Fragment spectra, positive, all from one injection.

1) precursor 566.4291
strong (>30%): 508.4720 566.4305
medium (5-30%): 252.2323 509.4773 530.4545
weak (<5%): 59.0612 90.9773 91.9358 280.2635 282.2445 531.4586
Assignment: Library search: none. Formula: undetermined. Losses from the precursor: HCl to 530.4545. Low-mass fragments fit 59.0612 C2H7N2+. Eluted at 9.6 min.

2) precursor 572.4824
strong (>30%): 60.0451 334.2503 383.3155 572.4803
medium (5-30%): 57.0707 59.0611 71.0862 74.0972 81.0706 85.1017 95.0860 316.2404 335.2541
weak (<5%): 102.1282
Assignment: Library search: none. Formula: undetermined. Low-mass fragments fit 95.0860 C7H11+, 85.1017 C6H13+, 81.0706 C6H9+, 74.0972 C4H12N+, 71.0862 C5H11+, 60.0451 C2H6NO+, 59.0611 C2H7N2+, 57.0707 C4H9+. Eluted at 9.7 min.

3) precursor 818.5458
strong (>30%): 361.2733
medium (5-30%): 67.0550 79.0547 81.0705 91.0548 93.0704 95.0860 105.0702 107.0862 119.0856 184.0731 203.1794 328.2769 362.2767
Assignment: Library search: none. Formula: undetermined. Low-mass fragments fit 119.0856 C9H11+, 107.0862 C8H11+, 95.0860 C7H11+, 93.0704 C7H9+, 91.0548 C7H7+, 81.0705 C6H9+, 79.0547 C6H7+, 67.0550 C5H7+. Commonly read as 91.0548 (benzyl or tropylium), though other structures fit. Eluted at 9.7 min.

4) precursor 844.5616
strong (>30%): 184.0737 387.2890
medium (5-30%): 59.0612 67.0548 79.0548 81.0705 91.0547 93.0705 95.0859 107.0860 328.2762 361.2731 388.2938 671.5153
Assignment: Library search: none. Formula: undetermined. Low-mass fragments fit 107.0860 C8H11+, 95.0859 C7H11+, 93.0705 C7H9+, 91.0547 C7H7+, 81.0705 C6H9+, 79.0548 C6H7+, 67.0548 C5H7+, 59.0612 C2H7N2+. Commonly read as 91.0547 (benzyl or tropylium), though other structures fit. Eluted at 9.8 min.

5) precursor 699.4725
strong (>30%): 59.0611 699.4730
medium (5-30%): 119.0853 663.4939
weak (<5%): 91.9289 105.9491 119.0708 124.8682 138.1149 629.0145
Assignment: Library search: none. Formula: undetermined. Low-mass fragments fit 119.0853 C9H11+, 119.0708 C5H11O3+, 59.0611 C2H7N2+. Eluted at 9.9 min.

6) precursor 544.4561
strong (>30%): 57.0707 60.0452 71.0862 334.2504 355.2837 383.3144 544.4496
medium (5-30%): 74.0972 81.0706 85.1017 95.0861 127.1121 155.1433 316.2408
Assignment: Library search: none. Ranked ion formulas (unconfirmed): C31H62NO6+ 0.73. Low-mass fragments fit 95.0861 C7H11+, 85.1017 C6H13+, 81.0706 C6H9+, 74.0972 C4H12N+, 71.0862 C5H11+, 60.0452 C2H6NO+, 57.0707 C4H9+. Eluted at 9.9 min.

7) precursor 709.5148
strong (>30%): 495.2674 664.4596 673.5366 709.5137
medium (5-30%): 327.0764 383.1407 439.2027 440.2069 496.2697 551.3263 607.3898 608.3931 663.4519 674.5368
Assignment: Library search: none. Formula: undetermined. Losses from the precursor: C2H7N to 664.4596. Eluted at 10.0 min.

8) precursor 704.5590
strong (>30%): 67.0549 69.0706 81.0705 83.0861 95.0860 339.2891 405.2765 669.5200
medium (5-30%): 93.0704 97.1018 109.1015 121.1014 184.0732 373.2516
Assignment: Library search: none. Ranked ion formulas (unconfirmed): C39H79NO7P+ 0.74. Top candidate: [M+H]+ of C39H78NO7P. Low-mass fragments fit 121.1014 C9H13+, 109.1015 C8H13+, 97.1018 C7H13+, 95.0860 C7H11+, 83.0861 C6H11+, 81.0705 C6H9+, 69.0706 C5H9+, 67.0549 C5H7+. Eluted at 10.0 min.

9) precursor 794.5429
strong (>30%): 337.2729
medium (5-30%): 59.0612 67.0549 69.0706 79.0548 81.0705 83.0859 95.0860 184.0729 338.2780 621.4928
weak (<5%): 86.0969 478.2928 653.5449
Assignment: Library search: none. Formula: undetermined. Low-mass fragments fit 95.0860 C7H11+, 83.0859 C6H11+, 81.0705 C6H9+, 79.0548 C6H7+, 69.0706 C5H9+, 67.0549 C5H7+, 59.0612 C2H7N2+. Eluted at 10.1 min.

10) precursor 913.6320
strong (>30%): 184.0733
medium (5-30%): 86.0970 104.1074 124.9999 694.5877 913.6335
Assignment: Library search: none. Formula: undetermined. Low-mass fragments fit 104.1074 C5H14NO+, 86.0970 C5H12N+. Eluted at 10.1 min.

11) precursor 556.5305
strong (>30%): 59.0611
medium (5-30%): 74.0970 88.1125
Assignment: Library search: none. Formula: undetermined. Low-mass fragments fit 88.1125 C5H14N+, 74.0970 C4H12N+, 59.0611 C2H7N2+. Eluted at 10.1 min.

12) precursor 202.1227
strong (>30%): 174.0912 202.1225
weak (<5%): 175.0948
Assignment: Tentatively 6-ethoxy-2,4-dimethylquinoline, CCOc1ccc2nc(C)cc(C)c2c1 (C13H15NO, [M+H]+). (p = 0.66). Eluted at 10.2 min.
Structure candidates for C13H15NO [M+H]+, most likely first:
- 6-ethoxy-2,4-dimethylquinoline, CCOc1ccc2nc(C)cc(C)c2c1 0.66
- something else 0.34

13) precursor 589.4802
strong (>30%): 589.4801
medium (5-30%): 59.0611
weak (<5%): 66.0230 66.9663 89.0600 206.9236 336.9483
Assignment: Composition C35H66NaO5+; not identified further. Another ion of the same compound would help confirm this. Eluted at 10.3 min.

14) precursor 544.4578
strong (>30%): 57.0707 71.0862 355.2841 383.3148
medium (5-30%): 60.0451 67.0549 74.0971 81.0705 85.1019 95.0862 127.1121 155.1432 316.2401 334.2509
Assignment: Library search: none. Ranked ion formulas (unconfirmed): C31H62NO6+ 0.66. Low-mass fragments fit 95.0862 C7H11+, 85.1019 C6H13+, 81.0705 C6H9+, 74.0971 C4H12N+, 71.0862 C5H11+, 67.0549 C5H7+, 60.0451 C2H6NO+, 57.0707 C4H9+. Eluted at 10.3 min.

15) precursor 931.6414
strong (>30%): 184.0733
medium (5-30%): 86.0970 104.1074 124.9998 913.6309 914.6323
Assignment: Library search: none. Formula: undetermined. Losses from the precursor: H2O to 913.6309. Low-mass fragments fit 104.1074 C5H14NO+, 86.0970 C5H12N+. Eluted at 10.3 min.

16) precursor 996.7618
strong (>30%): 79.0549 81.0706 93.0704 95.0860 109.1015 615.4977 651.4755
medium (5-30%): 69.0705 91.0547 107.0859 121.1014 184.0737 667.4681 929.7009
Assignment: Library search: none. Formula: undetermined. Low-mass fragments fit 121.1014 C9H13+, 109.1015 C8H13+, 95.0860 C7H11+, 93.0704 C7H9+, 91.0547 C7H7+, 81.0706 C6H9+, 79.0549 C6H7+, 69.0705 C5H9+. Commonly read as 91.0547 (benzyl or tropylium), though other structures fit. Eluted at 10.4 min.

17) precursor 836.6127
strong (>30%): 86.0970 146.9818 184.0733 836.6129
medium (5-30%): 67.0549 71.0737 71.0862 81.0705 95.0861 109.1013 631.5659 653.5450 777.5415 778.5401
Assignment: Ion C46H88NNaO8P+, likely [M+Na]+ of C46H88NO8P; structure open. Likely class: Glycerophospholipids. (p = 0.85). Eluted at 10.5 min.

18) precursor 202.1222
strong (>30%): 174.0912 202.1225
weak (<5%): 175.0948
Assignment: Tentatively 6-ethoxy-2,4-dimethylquinoline, CCOc1ccc2nc(C)cc(C)c2c1 (C13H15NO, [M+H]+). (p = 0.66). Eluted at 10.5 min.
Structure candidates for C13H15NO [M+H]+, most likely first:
- 6-ethoxy-2,4-dimethylquinoline, CCOc1ccc2nc(C)cc(C)c2c1 0.66
- something else 0.34

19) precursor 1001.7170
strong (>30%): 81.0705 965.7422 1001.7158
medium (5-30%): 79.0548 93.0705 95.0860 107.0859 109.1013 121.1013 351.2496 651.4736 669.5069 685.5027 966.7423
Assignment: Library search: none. Formula: undetermined. Losses from the precursor: HCl to 965.7422. Low-mass fragments fit 121.1013 C9H13+, 109.1013 C8H13+, 107.0859 C8H11+, 95.0860 C7H11+, 93.0705 C7H9+, 81.0705 C6H9+, 79.0548 C6H7+. Eluted at 10.5 min.

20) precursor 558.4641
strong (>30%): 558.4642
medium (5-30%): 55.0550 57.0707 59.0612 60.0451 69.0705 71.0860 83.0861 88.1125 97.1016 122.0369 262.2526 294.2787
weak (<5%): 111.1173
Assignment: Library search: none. Formula: undetermined. Low-mass fragments fit 97.1016 C7H13+, 88.1125 C5H14N+, 83.0861 C6H11+, 69.0705 C5H9+, 60.0451 C2H6NO+, 59.0612 C2H7N2+, 57.0707 C4H9+, 55.0550 C4H7+. Eluted at 10.6 min.

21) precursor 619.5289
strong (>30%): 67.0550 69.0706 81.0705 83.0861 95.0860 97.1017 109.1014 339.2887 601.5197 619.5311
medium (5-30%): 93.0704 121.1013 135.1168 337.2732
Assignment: Ion C39H71O5+, likely [M+H]+ of C39H70O5; structure open. (p = 0.82). Eluted at 10.6 min.

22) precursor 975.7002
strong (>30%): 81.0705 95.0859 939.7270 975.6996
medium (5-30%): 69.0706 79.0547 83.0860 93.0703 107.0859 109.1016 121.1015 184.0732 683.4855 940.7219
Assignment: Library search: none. Formula: undetermined. Losses from the precursor: HCl to 939.7270. Low-mass fragments fit 121.1015 C9H13+, 109.1016 C8H13+, 107.0859 C8H11+, 95.0859 C7H11+, 93.0703 C7H9+, 83.0860 C6H11+, 81.0705 C6H9+, 79.0547 C6H7+. Eluted at 10.6 min.

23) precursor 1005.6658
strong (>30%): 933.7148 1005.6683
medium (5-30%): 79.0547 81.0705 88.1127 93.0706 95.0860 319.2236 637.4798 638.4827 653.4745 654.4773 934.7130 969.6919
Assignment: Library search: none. Formula: undetermined. Losses from the precursor: HCl to 969.6919. Low-mass fragments fit 95.0860 C7H11+, 93.0706 C7H9+, 88.1127 C5H14N+, 81.0705 C6H9+, 79.0547 C6H7+. Eluted at 10.6 min.

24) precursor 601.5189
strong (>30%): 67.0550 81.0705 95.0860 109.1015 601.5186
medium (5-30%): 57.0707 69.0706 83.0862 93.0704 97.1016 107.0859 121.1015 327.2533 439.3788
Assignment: Ion C39H69O4+, likely [M+H-H2O]+ of C39H70O5; structure open. Likely class: Glycerolipids. (p = 0.88). Eluted at 10.6 min.

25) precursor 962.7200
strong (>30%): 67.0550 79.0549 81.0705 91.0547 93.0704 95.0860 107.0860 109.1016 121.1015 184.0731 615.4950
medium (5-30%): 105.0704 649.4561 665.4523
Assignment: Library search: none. Formula: undetermined. Low-mass fragments fit 109.1016 C8H13+, 107.0860 C8H11+, 95.0860 C7H11+, 93.0704 C7H9+, 91.0547 C7H7+, 81.0705 C6H9+, 79.0549 C6H7+, 67.0550 C5H7+. Commonly read as 91.0547 (benzyl or tropylium), though other structures fit. Eluted at 10.6 min.

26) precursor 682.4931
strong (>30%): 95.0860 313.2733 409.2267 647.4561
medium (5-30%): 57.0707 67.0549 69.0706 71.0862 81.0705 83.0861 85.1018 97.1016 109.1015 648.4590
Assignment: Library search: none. Formula: undetermined. Losses from the precursor: H2O + NH3 to 647.4561. Low-mass fragments fit 109.1015 C8H13+, 95.0860 C7H11+, 83.0861 C6H11+, 81.0705 C6H9+, 71.0862 C5H11+, 69.0706 C5H9+, 67.0549 C5H7+, 57.0707 C4H9+. Eluted at 10.6 min.

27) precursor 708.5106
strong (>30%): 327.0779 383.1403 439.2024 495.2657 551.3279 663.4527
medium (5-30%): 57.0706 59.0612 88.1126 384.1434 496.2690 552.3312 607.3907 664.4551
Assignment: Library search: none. Formula: undetermined. Losses from the precursor: C2H7N to 663.4527. Low-mass fragments fit 88.1126 C5H14N+, 59.0612 C2H7N2+, 57.0706 C4H9+. Eluted at 10.6 min.

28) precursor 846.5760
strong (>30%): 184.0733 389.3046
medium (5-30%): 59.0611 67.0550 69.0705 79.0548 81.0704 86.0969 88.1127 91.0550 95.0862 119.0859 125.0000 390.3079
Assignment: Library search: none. Formula: undetermined. Low-mass fragments fit 95.0862 C7H11+, 91.0550 C7H7+, 88.1127 C5H14N+, 86.0969 C5H12N+, 81.0704 C6H9+, 79.0548 C6H7+, 69.0705 C5H9+, 67.0550 C5H7+. Commonly read as 91.0550 (benzyl or tropylium), though other structures fit. Eluted at 10.6 min.

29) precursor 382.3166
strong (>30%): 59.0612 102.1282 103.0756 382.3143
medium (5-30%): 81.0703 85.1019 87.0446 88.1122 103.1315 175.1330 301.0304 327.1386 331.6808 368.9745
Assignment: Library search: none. Ranked ion formulas (unconfirmed): C20H40N5O2+ 0.26. Low-mass fragments fit 102.1282 C6H16N+, 88.1122 C5H14N+, 87.0446 C4H7O2+, 85.1019 C6H13+, 81.0703 C6H9+, 59.0612 C2H7N2+. Eluted at 10.7 min.

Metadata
Organism or sample type: Homo sapiens
Material: plasma
Extract: chloroform/methanol (2:1)
Title: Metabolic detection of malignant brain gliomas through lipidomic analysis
Tags: Malignant brain gliomas, Lipidomics
Repository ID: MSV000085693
